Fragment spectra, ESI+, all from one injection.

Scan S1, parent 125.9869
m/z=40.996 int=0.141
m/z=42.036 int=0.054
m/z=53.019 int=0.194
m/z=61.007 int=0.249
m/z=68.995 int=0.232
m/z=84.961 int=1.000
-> Reads as inorganic or metal-containing ion. A better scan would help confirm this. (p = 0.71). RT = 0.1 min

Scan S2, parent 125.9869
m/z=53.018 int=0.156
m/z=68.996 int=0.041
m/z=79.954 int=0.052
m/z=84.960 int=1.000 ion=CH3Cl2+ loss of C2H3N
m/z=122.965 int=0.120
-> Ion formula probably C3H6Cl2N+. (p = 0.56). RT = 0.2 min

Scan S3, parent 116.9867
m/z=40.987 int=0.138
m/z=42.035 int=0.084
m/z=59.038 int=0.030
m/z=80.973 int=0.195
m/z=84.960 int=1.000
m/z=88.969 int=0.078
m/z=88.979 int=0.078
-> Reads as inorganic or metal-containing ion. (p = 0.80). RT = 0.2 min

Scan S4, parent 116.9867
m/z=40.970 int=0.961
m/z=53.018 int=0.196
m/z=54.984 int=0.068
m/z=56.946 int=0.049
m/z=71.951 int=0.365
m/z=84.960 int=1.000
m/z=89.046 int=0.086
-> Reads as inorganic or metal-containing ion. A better scan would help confirm this. (p = 0.78). RT = 0.2 min

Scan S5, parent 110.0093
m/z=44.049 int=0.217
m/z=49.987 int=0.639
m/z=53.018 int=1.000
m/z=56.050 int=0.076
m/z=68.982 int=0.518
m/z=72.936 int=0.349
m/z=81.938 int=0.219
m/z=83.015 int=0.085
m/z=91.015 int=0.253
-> Reads as inorganic or metal-containing ion. A better scan would help confirm this. (p = 0.69). RT = 0.3 min

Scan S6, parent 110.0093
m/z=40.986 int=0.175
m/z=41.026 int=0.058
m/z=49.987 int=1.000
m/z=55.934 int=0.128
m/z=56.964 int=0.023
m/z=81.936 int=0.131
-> Reads as inorganic or metal-containing ion. A better scan would help confirm this. (p = 0.72). RT = 0.3 min

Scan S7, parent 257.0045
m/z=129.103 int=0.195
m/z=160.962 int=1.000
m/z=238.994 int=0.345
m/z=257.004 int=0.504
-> Reads as inorganic or metal-containing ion. A better scan would help confirm this. (p = 0.78). RT = 0.4 min

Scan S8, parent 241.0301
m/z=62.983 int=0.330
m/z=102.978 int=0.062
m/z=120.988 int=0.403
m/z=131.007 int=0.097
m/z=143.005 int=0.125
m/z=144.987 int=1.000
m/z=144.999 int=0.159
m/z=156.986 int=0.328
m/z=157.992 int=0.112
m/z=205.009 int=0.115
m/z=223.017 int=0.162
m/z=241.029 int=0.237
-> Mass differences fit H2O to 223.017, 2 H2O to 205.009. No formula scored well. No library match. RT = 0.4 min

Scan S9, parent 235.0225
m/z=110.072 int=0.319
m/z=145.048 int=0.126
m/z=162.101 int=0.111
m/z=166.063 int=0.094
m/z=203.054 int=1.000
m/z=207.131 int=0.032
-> Formula candidates: C12H11OS2+ 0.09. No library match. RT = 0.4 min

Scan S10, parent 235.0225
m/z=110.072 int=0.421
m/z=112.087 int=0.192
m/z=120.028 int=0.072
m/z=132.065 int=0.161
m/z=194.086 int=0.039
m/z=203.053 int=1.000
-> Formula candidates: C12H11OS2+ 0.10. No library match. RT = 0.4 min

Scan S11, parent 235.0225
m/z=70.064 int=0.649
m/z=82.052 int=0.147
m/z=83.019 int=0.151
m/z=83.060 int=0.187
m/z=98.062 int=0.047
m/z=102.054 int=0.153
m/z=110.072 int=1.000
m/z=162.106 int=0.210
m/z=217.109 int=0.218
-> Low-mass fragments fit 102.054 C4H8NO2+. Formula candidates: C6H8ClN4O4+ 0.11. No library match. RT = 0.4 min

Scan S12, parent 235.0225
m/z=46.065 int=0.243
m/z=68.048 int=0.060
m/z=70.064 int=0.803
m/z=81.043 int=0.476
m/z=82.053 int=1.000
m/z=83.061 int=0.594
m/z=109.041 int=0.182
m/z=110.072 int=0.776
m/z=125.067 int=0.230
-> Low-mass fragments fit 83.061 C4H7N2+. Formula candidates: C6H8ClN4O4+ 0.12. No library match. RT = 0.4 min

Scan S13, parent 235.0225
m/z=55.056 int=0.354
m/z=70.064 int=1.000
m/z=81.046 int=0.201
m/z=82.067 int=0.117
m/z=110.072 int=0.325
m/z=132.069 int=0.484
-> Low-mass fragments fit 81.046 C4H5N2+. No formula scored well. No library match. RT = 0.5 min

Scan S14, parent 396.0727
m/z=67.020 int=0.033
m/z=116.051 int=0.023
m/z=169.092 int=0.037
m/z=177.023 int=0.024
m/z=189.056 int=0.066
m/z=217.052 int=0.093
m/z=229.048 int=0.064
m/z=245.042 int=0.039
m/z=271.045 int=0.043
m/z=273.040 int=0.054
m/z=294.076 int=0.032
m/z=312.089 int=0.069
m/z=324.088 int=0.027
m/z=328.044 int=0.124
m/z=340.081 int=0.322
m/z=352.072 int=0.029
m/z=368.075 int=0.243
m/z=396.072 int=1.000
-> Mass differences fit CO to 368.075. Low-mass fragments fit 67.020 C4H3O+. Formula candidates: C17H18NO8S+ 0.33. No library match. RT = 0.5 min

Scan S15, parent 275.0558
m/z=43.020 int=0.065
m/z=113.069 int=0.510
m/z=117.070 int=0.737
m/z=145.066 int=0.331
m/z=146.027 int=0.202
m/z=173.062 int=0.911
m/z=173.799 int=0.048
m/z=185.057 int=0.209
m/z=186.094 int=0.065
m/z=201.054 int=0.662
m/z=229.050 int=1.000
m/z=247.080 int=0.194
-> Ion formula probably C14H11O6+. RT = 0.5 min

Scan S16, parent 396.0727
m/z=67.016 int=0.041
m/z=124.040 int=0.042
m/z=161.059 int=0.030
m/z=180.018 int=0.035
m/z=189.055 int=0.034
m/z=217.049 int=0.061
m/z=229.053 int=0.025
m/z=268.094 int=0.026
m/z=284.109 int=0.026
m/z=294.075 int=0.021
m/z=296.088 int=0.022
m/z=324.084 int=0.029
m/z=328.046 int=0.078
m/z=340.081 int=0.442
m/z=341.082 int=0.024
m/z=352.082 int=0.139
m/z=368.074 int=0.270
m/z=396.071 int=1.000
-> Mass differences fit CO to 368.074, CO2 to 352.082. Formula candidates: C17H18NO8S+ 0.28. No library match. RT = 0.6 min

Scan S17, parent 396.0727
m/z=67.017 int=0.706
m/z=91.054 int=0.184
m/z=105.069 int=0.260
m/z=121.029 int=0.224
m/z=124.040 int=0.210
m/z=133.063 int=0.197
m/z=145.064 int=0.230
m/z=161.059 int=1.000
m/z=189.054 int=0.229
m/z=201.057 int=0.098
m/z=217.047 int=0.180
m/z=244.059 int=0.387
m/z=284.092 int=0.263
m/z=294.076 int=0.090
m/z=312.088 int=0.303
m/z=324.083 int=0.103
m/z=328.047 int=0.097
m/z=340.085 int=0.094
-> Formula candidates: C17H18NO8S+ 0.31; C20H14NO8+ 0.16. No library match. RT = 0.6 min

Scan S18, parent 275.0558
m/z=55.056 int=0.142
m/z=70.067 int=0.061
m/z=100.043 int=0.158
m/z=115.056 int=0.138 ion=C9H7+
m/z=116.070 int=0.045
m/z=117.070 int=0.453
m/z=117.096 int=0.020
m/z=123.046 int=0.101 ion=C7H7O2+
m/z=173.060 int=0.857 ion=C11H9O2+
m/z=175.077 int=0.073
m/z=201.055 int=0.543 ion=C12H9O3+ loss of C2H2O3
m/z=203.069 int=0.103 ion=C12H11O3+ loss of C2O3
m/z=212.067 int=0.029
m/z=217.104 int=0.084
m/z=229.050 int=1.000 ion=C13H9O4+ loss of CH2O2
-> Ion formula probably C14H11O6+. (p = 0.58). RT = 0.6 min

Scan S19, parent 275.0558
m/z=43.055 int=0.095
m/z=77.040 int=0.573 ion=C6H5+
m/z=98.988 int=0.046
m/z=103.055 int=0.053 ion=C8H7+
m/z=105.034 int=0.636 ion=C7H5O+
m/z=110.070 int=0.181
m/z=115.056 int=0.847 ion=C9H7+
m/z=116.062 int=0.092
m/z=116.993 int=0.207
m/z=117.070 int=1.000
m/z=127.034 int=0.069
m/z=127.057 int=0.064
m/z=133.028 int=0.181 ion=C8H5O2+
m/z=135.045 int=0.135 ion=C8H7O2+
m/z=144.055 int=0.206
m/z=145.064 int=0.710 ion=C10H9O+
m/z=183.041 int=0.138
-> Ion formula probably C14H11O6+. A better scan would help confirm this. (p = 0.81). RT = 0.6 min

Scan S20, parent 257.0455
m/z=77.040 int=0.047 ion=C6H5+
m/z=115.056 int=0.037
m/z=117.070 int=0.073
m/z=161.974 int=0.027
m/z=163.027 int=0.138
m/z=169.007 int=0.100
m/z=172.010 int=0.071
m/z=173.061 int=0.199 ion=C11H9O2+ loss of C3O3
m/z=201.056 int=0.354 ion=C12H9O3+ loss of C2O2
m/z=213.060 int=0.037
m/z=229.049 int=1.000 ion=C13H9O4+ loss of CO
m/z=239.138 int=0.038
m/z=257.045 int=0.225 ion=precursor
-> Ion formula probably C14H9O5+. (p = 0.78). RT = 0.6 min

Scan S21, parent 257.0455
m/z=70.069 int=0.029
m/z=173.060 int=0.208 ion=C11H9O2+ loss of C3O3
m/z=189.013 int=0.095
m/z=201.054 int=0.146 ion=C12H9O3+ loss of C2O2
m/z=229.049 int=1.000 ion=C13H9O4+ loss of CO
m/z=257.044 int=0.506 ion=precursor
-> Ion formula probably C14H9O5+. (p = 0.78). RT = 0.6 min

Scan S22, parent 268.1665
m/z=67.054 int=0.042 ion=C5H7+
m/z=70.065 int=1.000 ion=C4H8N+
m/z=79.055 int=0.030
m/z=84.081 int=0.442 ion=C5H10N+
m/z=95.049 int=0.066 ion=C6H7O+
m/z=98.060 int=0.021
m/z=112.956 int=0.026
m/z=125.071 int=0.551 ion=C6H9N2O+
m/z=136.107 int=0.029
m/z=153.069 int=0.029
m/z=154.074 int=0.275
m/z=154.122 int=0.022
m/z=163.124 int=0.047 ion=C10H15N2+
m/z=164.105 int=0.053 ion=C10H14NO+
-> Ion C13H22N3O3+, likely [M+H]+ of C13H21N3O3; structure open. A better scan would help confirm this. (p = 0.87). RT = 0.7 min.
Possible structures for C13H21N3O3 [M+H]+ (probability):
- CC(=O)NCCCCC1NC(=O)C2CCCN2C1=O (in silico), p=0.18
- none of these, p=0.82

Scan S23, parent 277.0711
m/z=41.040 int=0.156 ion=C3H5+
m/z=65.040 int=0.209 ion=C5H5+
m/z=69.034 int=0.327 ion=C4H5O+
m/z=79.055 int=0.180 ion=C6H7+
m/z=91.055 int=1.000 ion=C7H7+
m/z=93.035 int=0.156 ion=C6H5O+
m/z=93.072 int=0.157
m/z=103.052 int=0.153 ion=C8H7+
m/z=115.055 int=0.205 ion=C9H7+
m/z=117.070 int=0.281 ion=C9H9+
m/z=119.087 int=0.233
m/z=123.045 int=0.328 ion=C7H7O2+
m/z=127.053 int=0.513 ion=C10H7+
m/z=128.061 int=0.635
m/z=129.071 int=0.421 ion=C10H9+
m/z=132.057 int=0.236
m/z=147.083 int=0.167
m/z=175.076 int=0.256 ion=C11H11O2+
-> Ion C14H13O6+, likely [M+H]+ of C14H12O6; structure open. (p = 0.84). RT = 0.8 min

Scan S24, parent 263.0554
m/z=43.018 int=1.000 ion=C2H3O+
m/z=55.018 int=0.138 ion=C3H3O+
m/z=65.037 int=0.100 ion=C5H5+
m/z=67.017 int=0.045 ion=C4H3O+
m/z=67.055 int=0.171 ion=C5H7+
m/z=67.984 int=0.030
m/z=69.033 int=0.098 ion=C4H5O+
m/z=77.040 int=0.126 ion=C6H5+
m/z=85.028 int=0.238 ion=C4H5O2+
m/z=91.052 int=0.082 ion=C7H7+
m/z=93.035 int=0.221 ion=C6H5O+
m/z=95.050 int=0.305 ion=C6H7O+
m/z=102.024 int=0.027
m/z=121.030 int=0.043 ion=C7H5O2+
m/z=123.046 int=0.226 ion=C7H7O2+
m/z=149.056 int=0.048
m/z=151.040 int=0.152 ion=C8H7O3+
-> Ion C13H11O6+, likely [M+H]+ of C13H10O6; structure open. (p = 0.70). RT = 0.9 min.
Possible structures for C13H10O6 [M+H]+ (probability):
- CC1=CC(=O)C(=Cc2c(O)cc(C)oc2=O)C(=O)O1, p=0.30
- none of these, p=0.70

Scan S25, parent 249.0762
m/z=69.034 int=0.082 ion=C4H5O+
m/z=119.087 int=0.036
m/z=123.046 int=0.027
m/z=144.080 int=0.022
m/z=147.081 int=0.056 ion=C10H11O+
m/z=151.040 int=0.302 ion=C8H7O3+ loss of C5H6O2
m/z=165.019 int=0.048 ion=C8H5O4+ loss of C5H8O
m/z=165.093 int=0.041
m/z=175.074 int=0.052 ion=C11H11O2+ loss of C2H2O3
m/z=177.091 int=0.026
m/z=179.034 int=0.654 ion=C9H7O4+ loss of C4H6O
m/z=179.070 int=0.212 ion=C10H11O3+ loss of C3H2O2
m/z=193.087 int=0.076 ion=C11H13O3+ loss of C2O2
m/z=207.069 int=0.027
m/z=221.081 int=1.000 ion=C12H13O4+ loss of CO
m/z=221.157 int=0.020
m/z=222.083 int=0.029
m/z=249.076 int=0.571 ion=precursor
-> Ion formula probably C13H13O5+. A better scan would help confirm this. (p = 0.79). RT = 0.9 min

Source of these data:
Source: Penicillium phoeniceum
Acquired on: 6545 Q-TOF LC/MS
Genotype: wild type
Strain: CBS 249.31
Extract: diluted in acetonitrile
Medium: CY90
Time: 11 days
Project: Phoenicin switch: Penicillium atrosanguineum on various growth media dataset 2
Tags: Penicillium, phoenicin
Accession: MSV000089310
